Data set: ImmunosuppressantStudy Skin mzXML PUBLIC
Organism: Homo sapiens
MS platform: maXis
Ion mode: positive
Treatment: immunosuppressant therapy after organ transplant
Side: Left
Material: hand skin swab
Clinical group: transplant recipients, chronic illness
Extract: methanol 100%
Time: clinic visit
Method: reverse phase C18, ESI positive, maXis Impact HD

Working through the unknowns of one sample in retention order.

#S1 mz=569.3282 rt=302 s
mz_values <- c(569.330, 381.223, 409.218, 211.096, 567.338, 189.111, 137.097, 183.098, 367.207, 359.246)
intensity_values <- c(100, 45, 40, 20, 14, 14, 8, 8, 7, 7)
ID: Likely formula C28H50O10 ([M+Na]+, ion C28H50NaO10+). This ion alone may not settle the call. Confidence 0.84.
Assigned peaks: m/z 137.097 C9H13O+ | m/z 183.098 C8H16NaO3+ | m/z 189.111 C9H17O4+ | m/z 211.096 C11H15O4+ | m/z 367.207 C18H32NaO6+ | m/z 381.223 C19H34NaO6+ | m/z 409.218 C20H34NaO7+ | m/z 569.330 C28H50NaO10+ precursor

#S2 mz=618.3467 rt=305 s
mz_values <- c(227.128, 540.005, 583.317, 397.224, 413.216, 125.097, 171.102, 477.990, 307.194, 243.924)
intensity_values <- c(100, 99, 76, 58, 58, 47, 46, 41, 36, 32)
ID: Tentative composition C30H52NO12+. A better scan would help confirm this.

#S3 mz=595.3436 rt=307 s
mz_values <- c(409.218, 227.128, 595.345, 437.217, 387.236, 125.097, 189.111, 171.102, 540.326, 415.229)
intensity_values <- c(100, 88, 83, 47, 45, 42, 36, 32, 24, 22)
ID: Tentative composition C30H52NaO10+.
Assigned peaks: m/z 171.102 C9H15O3+ | m/z 189.111 C9H17O4+ | m/z 227.128 C12H19O4+ | m/z 409.218 C20H34NaO7+ | m/z 415.229 C19H36NaO8+ | m/z 437.217 C21H34NaO8+ | m/z 595.345 C30H52NaO10+ precursor

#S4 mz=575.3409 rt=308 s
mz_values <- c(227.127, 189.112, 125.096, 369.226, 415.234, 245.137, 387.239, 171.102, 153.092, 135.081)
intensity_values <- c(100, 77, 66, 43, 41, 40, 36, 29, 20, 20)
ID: Tentative composition C29H51O11+.
Assigned peaks: m/z 125.096 C8H13O+ | m/z 135.081 C9H11O+ | m/z 171.102 C9H15O3+ | m/z 189.112 C9H17O4+ | m/z 227.127 C12H19O4+ | m/z 245.137 C12H21O5+ | m/z 369.226 C20H33O6+ | m/z 387.239 C20H35O7+ | m/z 415.234 C21H35O8+

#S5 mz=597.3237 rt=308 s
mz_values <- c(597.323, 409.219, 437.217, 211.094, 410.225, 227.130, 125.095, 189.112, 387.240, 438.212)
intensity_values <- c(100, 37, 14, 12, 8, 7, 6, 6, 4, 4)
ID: Tentative composition C29H50NaO11+.
Assigned peaks: m/z 125.095 C8H13O+ | m/z 189.112 C9H17O4+ | m/z 211.094 C9H16NaO4+ | m/z 387.240 C20H35O7+ | m/z 409.219 C20H34NaO7+ | m/z 437.217 C21H34NaO8+ | m/z 597.323 C29H50NaO11+ precursor

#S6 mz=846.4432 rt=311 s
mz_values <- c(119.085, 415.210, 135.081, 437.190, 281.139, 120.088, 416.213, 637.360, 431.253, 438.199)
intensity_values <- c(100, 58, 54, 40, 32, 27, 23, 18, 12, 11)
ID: Tentative composition C48H64NO12+. This ion alone may not settle the call. Confidence 0.75.
Assigned peaks: m/z 119.085 C9H11+ | m/z 135.081 C9H11O+ | m/z 281.139 C15H21O5+ | m/z 415.210 C24H31O6+ | m/z 431.253 C21H37NO8+• | m/z 437.190 C33H25O+ | m/z 438.199 C18H32NO11+ | m/z 637.360 C34H53O11+

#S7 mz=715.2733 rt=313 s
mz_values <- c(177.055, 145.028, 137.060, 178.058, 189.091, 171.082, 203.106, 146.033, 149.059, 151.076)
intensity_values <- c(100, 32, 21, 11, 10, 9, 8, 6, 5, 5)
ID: Tentative composition C40H43O12+. Class: Dibenzylbutane lignans. Confidence 0.88.
Assigned peaks: m/z 137.060 C8H9O2+ | m/z 145.028 C9H5O2+ | m/z 151.076 C9H11O2+ | m/z 177.055 C10H9O3+ | m/z 189.091 C12H13O2+ | m/z 203.106 C13H15O2+

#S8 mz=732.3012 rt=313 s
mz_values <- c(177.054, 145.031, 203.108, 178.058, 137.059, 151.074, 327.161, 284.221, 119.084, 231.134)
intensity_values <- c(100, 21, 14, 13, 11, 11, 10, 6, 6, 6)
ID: Likely formula C40H42O12 ([M+NH4]+, ion C40H46NO12+). Confidence 0.87.
Ranked candidates for C40H42O12 [M+NH4]+: COc1cc(C=CC(=O)OCC(Cc2ccc(O)c(OC)c2)C(COC(=O)C=Cc2ccc(O)c(OC)c2)Cc2ccc(O)c(OC)c2)ccc1O (0.30) | COc1ccc(C=CC(=O)OCC(Cc2ccc(O)c(OC)c2)C(COC(=O)C=Cc2ccc(O)c(OC)c2)Cc2ccc(O)c(OC)c2)cc1O (0.22) | COc1cc(C=CC(=O)Oc2ccc(CC(CO)C(CO)Cc3ccc(OC(=O)C=Cc4ccc(O)c(OC)c4)c(OC)c3)cc2OC)ccc1O (0.06) | none of these (0.42)
Assigned peaks: m/z 177.054 C10H9O3+ | m/z 284.221 C16H30NO3+ | m/z 327.161 C20H23O4+

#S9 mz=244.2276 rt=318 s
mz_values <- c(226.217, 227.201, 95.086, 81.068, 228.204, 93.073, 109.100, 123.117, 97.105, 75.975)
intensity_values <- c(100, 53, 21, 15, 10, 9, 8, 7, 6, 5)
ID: Tentatively N-(3-hydroxypropyl)undecanamide, CCCCCCCCCCC(=O)NCCCO or a related isomer (C14H29NO2, [M+H]+). Class: Organonitrogen compounds. A better scan would help confirm this. Confidence 0.52.
Ranked candidates for C14H29NO2 [M+H]+: N-lauroylethanolamine, CCCCCCCCCCCC(=O)NCCO (0.30) | N-(3-hydroxypropyl)undecanamide, CCCCCCCCCCC(=O)NCCCO (0.10) | 2-aminoethyl dodecanoate, CCCCCCCCCCCC(=O)OCCN (0.05) | none of these (0.55)
Assigned peaks: m/z 95.086 C7H11+ | m/z 123.117 C9H15+ | m/z 226.217 C14H28NO+ (loss of H2O) | m/z 227.201 C14H27O2+ (loss of NH3)

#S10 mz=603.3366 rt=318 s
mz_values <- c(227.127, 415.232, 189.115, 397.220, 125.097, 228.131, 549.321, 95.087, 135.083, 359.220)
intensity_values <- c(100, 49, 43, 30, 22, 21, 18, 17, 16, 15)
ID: Tentative composition C30H51O12+. A better scan would help confirm this. Confidence 0.86.
Assigned peaks: m/z 125.097 C8H13O+ | m/z 227.127 C12H19O4+ | m/z 397.220 C21H33O7+ | m/z 415.232 C21H35O8+

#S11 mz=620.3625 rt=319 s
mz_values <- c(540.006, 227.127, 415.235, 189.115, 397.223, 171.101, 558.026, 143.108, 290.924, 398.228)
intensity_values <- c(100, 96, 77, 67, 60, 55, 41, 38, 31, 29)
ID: Tentative composition C30H54NO12+.

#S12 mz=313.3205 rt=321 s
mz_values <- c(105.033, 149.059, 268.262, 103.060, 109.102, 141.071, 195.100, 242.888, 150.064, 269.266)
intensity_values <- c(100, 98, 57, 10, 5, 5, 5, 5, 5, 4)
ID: Tentative composition C19H41N2O+.

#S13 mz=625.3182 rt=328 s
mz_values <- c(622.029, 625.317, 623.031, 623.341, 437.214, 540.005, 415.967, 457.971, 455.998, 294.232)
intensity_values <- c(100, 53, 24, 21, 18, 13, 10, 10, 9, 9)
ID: Tentative composition C30H50NaO12+. A better scan would help confirm this. Much of the strong signal is not assigned to this ion.

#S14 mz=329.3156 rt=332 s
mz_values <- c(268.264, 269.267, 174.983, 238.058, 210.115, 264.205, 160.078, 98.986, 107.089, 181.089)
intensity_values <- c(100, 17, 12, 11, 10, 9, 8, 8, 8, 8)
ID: Tentative composition C19H41N2O2+. A better scan would help confirm this. Confidence 0.71.
Ranked candidates for C19H40N2O2 [M+H]+: N,N-dimethyl-3-(tetradecanoylamino)propan-1-amine oxide, CCCCCCCCCCCCCC(=O)NCCC[N+](C)(C)[O-] (0.25) | none of these (0.75)
Assigned peaks: m/z 268.264 C17H34NO+ (loss of C2H7NO)

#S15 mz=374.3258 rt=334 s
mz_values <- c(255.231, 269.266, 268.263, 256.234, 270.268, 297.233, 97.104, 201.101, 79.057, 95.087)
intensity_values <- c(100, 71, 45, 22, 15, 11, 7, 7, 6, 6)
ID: Tentatively bis(2-hydroxyethyl)-methyl-(2-tetradecanoyloxyethyl)azanium, CCCCCCCCCCCCCC(=O)OCC[N+](C)(CCO)CCO or a related isomer (C21H44NO4, [M]+). Confidence 0.52.
Ranked candidates for C21H44NO4 [M]+: bis(2-hydroxyethyl)-methyl-(2-tetradecanoyloxyethyl)azanium, CCCCCCCCCCCCCC(=O)OCC[N+](C)(CCO)CCO (0.52) | none of these (0.48)
Assigned peaks: m/z 255.231 C16H31O2+ | m/z 268.263 C17H34NO+

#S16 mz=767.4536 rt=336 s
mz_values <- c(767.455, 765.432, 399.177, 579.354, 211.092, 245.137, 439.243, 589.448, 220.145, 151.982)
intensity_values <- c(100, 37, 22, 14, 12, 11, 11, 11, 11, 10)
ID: Tentative composition C39H68NaO13+. This ion alone may not settle the call.

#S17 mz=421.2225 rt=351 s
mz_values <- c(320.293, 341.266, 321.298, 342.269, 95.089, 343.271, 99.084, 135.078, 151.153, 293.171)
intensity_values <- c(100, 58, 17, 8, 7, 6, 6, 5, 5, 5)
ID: Tentative composition C18H38NaO7S+. Much of the strong signal is not assigned to this ion.

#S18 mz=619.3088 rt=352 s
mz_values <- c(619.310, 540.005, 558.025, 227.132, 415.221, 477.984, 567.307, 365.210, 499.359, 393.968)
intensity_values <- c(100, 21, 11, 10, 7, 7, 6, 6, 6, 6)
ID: Not annotated.

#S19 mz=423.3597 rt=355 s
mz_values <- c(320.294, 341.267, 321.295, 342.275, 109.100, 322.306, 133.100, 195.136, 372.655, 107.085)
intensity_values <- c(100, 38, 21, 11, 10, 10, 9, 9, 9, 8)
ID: Tentative composition C25H47N2O3+. Confidence 0.62.
Ranked candidates: CCCCCCC(O)CC=CCCCCCCCC(=O)NCCC[N+](C)(C)CC(=O)[O-] as [M+H-H2O]+ (0.38) | CCCCCC=CCC=CCCCCCCCC(=O)NCCC[N+](C)(C)CC(=O)[O-] as [M+H]+ (0.14) | none of these (0.48)
Assigned peaks: m/z 107.085 C8H11+ | m/z 320.294 C21H38NO+

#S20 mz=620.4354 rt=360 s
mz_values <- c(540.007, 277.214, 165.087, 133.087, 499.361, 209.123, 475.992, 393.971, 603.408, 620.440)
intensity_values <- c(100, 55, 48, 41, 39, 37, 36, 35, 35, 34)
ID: Composition C32H62NO10+; not identified further. A better scan would help confirm this.

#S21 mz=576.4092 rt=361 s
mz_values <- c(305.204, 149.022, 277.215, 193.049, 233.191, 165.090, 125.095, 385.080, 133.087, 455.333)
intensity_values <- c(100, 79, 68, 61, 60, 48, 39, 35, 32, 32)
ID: Composition C30H58NO9+; not identified further. A better scan would help confirm this.

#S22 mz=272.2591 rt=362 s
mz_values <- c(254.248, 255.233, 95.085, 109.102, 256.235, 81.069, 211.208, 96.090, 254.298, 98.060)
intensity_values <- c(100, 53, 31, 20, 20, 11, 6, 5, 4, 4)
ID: Likely formula C16H33NO2 ([M+H]+, ion C16H34NO2+). Confidence 0.96.
Ranked candidates for C16H33NO2 [M+H]+: Myristoyl Ethanolamide, CCCCCCCCCCCCCC(=O)NCCO (0.30) | N-(1-hydroxyethyl)tetradecanamide, CCCCCCCCCCCCCC(=O)NC(C)O (0.03) | N-(3-hydroxypropyl)tridecanamide, CCCCCCCCCCCCC(=O)NCCCO (0.03) | none of these (0.64)
Assigned peaks: m/z 81.069 C6H9+ | m/z 95.085 C7H11+ | m/z 98.060 C5H8NO+ | m/z 109.102 C8H13+ | m/z 254.248 C16H32NO+ (loss of H2O) | m/z 255.233 C16H31O2+ (loss of NH3)

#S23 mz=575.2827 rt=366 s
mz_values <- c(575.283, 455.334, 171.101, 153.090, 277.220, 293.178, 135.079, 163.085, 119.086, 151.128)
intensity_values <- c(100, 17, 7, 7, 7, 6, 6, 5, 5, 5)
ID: Tentative composition C29H44NaO10+. A better scan would help confirm this.

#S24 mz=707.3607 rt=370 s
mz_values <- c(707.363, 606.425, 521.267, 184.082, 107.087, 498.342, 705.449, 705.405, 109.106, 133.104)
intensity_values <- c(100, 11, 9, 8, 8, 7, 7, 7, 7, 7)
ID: Tentative composition C35H56NaO13+.

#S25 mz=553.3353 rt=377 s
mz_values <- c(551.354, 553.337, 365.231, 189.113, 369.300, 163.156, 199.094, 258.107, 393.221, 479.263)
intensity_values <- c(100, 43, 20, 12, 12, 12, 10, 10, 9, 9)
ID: Composition C28H50NaO9+; not identified further. This ion alone may not settle the call. Much of the strong signal is not assigned to this ion.

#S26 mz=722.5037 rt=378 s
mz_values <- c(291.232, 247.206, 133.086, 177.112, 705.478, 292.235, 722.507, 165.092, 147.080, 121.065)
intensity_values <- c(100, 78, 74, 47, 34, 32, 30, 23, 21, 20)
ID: Tentatively CCCCCCCCCc1ccc(OCCOCCOCCOCCOCCOCCOCCOCCOCCOCCOCCO)cc1 or a related isomer (C37H68O12, [M+NH4]+). Confidence 0.52.
Ranked candidates for C37H68O12 [M+NH4]+: CCCCCCCCCc1ccc(OCCOCCOCCOCCOCCOCCOCCOCCOCCOCCOCCO)cc1 (0.27) | CCCCCCC(C)(C)c1ccc(OCCOCCOCCOCCOCCOCCOCCOCCOCCOCCOCCO)cc1 (0.14) | CCC(C)CCC(CC)c1ccc(OCCOCCOCCOCCOCCOCCOCCOCCOCCOCCOCCO)cc1 (0.03) | none of these (0.56)
Assigned peaks: m/z 121.065 C8H9O+ | m/z 147.080 C10H11O+ | m/z 247.206 C17H27O+ | m/z 291.232 C19H31O2+ | m/z 705.478 C37H69O12+ (loss of NH3) | m/z 722.507 C37H72NO12+ precursor

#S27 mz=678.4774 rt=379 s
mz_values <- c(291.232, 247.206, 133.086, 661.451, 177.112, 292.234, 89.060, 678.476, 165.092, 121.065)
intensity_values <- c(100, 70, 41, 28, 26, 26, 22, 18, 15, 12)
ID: Tentatively CCCCCCCCCc1ccc(OCCOCCOCCOCCOCCOCCOCCOCCOCCOCCO)cc1 or a related isomer (C35H64O11, [M+NH4]+). Confidence 0.50.
Ranked candidates for C35H64O11 [M+NH4]+: CCCCCCCCCc1ccc(OCCOCCOCCOCCOCCOCCOCCOCCOCCOCCO)cc1 (0.27) | CCCCCCC(C)(C)c1ccc(OCCOCCOCCOCCOCCOCCOCCOCCOCCOCCO)cc1 (0.16) | CC(C)CC(C)CC(C)c1ccc(OCCOCCOCCOCCOCCOCCOCCOCCOCCOCCO)cc1 (0.04) | none of these (0.53)
Assigned peaks: m/z 89.060 C4H9O2+ | m/z 121.065 C8H9O+ | m/z 165.092 C10H13O2+ | m/z 247.206 C17H27O+ | m/z 291.232 C19H31O2+ | m/z 661.451 C35H65O11+ (loss of NH3) | m/z 678.476 C35H68NO11+ precursor

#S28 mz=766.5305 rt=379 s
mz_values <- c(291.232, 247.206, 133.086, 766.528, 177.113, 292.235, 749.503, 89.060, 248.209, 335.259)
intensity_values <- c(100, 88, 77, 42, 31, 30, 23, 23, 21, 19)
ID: Tentative composition C39H76NO13+. Confidence 0.59.
Ranked candidates for C39H72O13 [M+NH4]+: CCCCCCCCCc1ccc(OCCOCCOCCOCCOCCOCCOCCOCCOCCOCCOCCOCCO)cc1 (0.48) | none of these (0.52)
Assigned peaks: m/z 89.060 C4H9O2+ | m/z 247.206 C17H27O+ | m/z 291.232 C19H31O2+ | m/z 335.259 C21H35O3+ | m/z 749.503 C39H73O13+ (loss of NH3) | m/z 766.528 C39H76NO13+ precursor

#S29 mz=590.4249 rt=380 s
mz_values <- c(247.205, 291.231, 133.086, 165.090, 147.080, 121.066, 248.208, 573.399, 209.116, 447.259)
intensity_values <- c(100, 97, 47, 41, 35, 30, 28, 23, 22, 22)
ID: Tentatively CCCCCCCCCc1ccc(OCCOCCOCCOCCOCCOCCOCCOCCO)cc1 or a related isomer (C31H56O9, [M+NH4]+). Confidence 0.52.
Ranked candidates for C31H56O9 [M+NH4]+: CCCCCCC(C)(C)c1ccc(OCCOCCOCCOCCOCCOCCOCCOCCO)cc1 (0.19) | CCCCCCCCCc1ccc(OCCOCCOCCOCCOCCOCCOCCOCCO)cc1 (0.19) | none of these (0.62)
Assigned peaks: m/z 121.066 C8H9O+ | m/z 147.080 C10H11O+ | m/z 165.090 C10H13O2+ | m/z 209.116 C12H17O3+ | m/z 247.205 C17H27O+ | m/z 291.231 C19H31O2+ | m/z 447.259 C22H39O9+ | m/z 573.399 C31H57O9+ (loss of NH3)

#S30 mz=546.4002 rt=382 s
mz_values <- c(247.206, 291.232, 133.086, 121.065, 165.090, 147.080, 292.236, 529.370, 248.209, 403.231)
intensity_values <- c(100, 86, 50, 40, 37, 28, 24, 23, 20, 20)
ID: Tentatively CCCCCCCCCc1ccc(OCCOCCOCCOCCOCCOCCOCCO)cc1 or a related isomer (C29H52O8, [M+NH4]+). Class: Benzene and substituted derivatives. Confidence 0.52.
Ranked candidates for C29H52O8 [M+NH4]+: CCCCCCCCCc1ccc(OCCOCCOCCOCCOCCOCCOCCO)cc1 (0.22) | CCCCCCC(C)(C)c1ccc(OCCOCCOCCOCCOCCOCCOCCO)cc1 (0.18) | none of these (0.60)
Assigned peaks: m/z 121.065 C8H9O+ | m/z 147.080 C10H11O+ | m/z 165.090 C10H13O2+ | m/z 247.206 C17H27O+ | m/z 291.232 C19H31O2+ | m/z 403.231 C20H35O8+

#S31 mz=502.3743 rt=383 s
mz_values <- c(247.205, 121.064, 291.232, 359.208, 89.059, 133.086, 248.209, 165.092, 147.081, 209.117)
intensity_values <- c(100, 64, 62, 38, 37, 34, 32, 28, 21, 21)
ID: Tentatively CCCCCCCCCc1ccc(OCCOCCOCCOCCOCCOCCO)cc1 or a related isomer (C27H48O7, [M+NH4]+). Class: Benzene and substituted derivatives. Confidence 0.51.
Ranked candidates for C27H48O7 [M+NH4]+: CCCCCCCCCc1ccc(OCCOCCOCCOCCOCCOCCO)cc1 (0.37) | CCCCCCC(C)(C)c1ccc(OCCOCCOCCOCCOCCOCCO)cc1 (0.29) | CCC(C)CCC(CC)c1ccc(OCCOCCOCCOCCOCCOCCO)cc1 (0.04) | none of these (0.30)
Assigned peaks: m/z 121.064 C8H9O+ | m/z 147.081 C10H11O+ | m/z 165.092 C10H13O2+ | m/z 209.117 C12H17O3+ | m/z 247.205 C17H27O+ | m/z 359.208 C18H31O7+

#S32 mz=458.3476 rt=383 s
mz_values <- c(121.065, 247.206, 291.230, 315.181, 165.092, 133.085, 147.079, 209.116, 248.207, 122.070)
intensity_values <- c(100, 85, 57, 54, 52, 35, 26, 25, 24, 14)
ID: Tentatively CCCCCCC(C)(C)c1ccc(OCCOCCOCCOCCOCCO)cc1 or a related isomer (C25H44O6, [M+NH4]+). Confidence 0.52.
Ranked candidates for C25H44O6 [M+NH4]+: CCCCCCC(C)(C)c1ccc(OCCOCCOCCOCCOCCO)cc1 (0.43) | CCCCCCCCCc1ccc(OCCOCCOCCOCCOCCO)cc1 (0.11) | CCCCCC(C)(CC)c1ccc(OCCOCCOCCOCCOCCO)cc1 (0.04) | CCC(C)CCC(CC)c1ccc(OCCOCCOCCOCCOCCO)cc1 (0.04) | none of these (0.38)
Assigned peaks: m/z 121.065 C8H9O+ | m/z 165.092 C10H13O2+ | m/z 209.116 C12H17O3+ | m/z 247.206 C17H27O+ | m/z 315.181 C16H27O6+

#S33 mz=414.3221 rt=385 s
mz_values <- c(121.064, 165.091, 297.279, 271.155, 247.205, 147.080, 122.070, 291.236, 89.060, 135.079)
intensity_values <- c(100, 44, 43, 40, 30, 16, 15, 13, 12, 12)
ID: Tentative composition C23H44NO5+. A better scan would help confirm this. Confidence 0.90.
Assigned peaks: m/z 121.064 C8H9O+ | m/z 147.080 C10H11O+ | m/z 165.091 C10H13O2+ | m/z 271.155 C14H23O5+ | m/z 297.279 C19H37O2+

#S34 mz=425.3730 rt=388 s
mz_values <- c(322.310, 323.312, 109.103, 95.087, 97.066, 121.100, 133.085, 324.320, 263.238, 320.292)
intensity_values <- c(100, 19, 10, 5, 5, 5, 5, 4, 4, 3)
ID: Tentatively CCCCCCCCC=CCCCCCCCC(=O)NCCC[N+](C)(C)CC(=O)[O-] or a related isomer (C25H48N2O3, [M+H]+). Confidence 0.57.
Ranked candidates for C25H48N2O3 [M+H]+: CCCCCCCCC=CCCCCCCCC(=O)NCCC[N+](C)(C)CC(=O)[O-] (0.57) | none of these (0.43)
Assigned peaks: m/z 121.100 C9H13+ | m/z 322.310 C21H40NO+
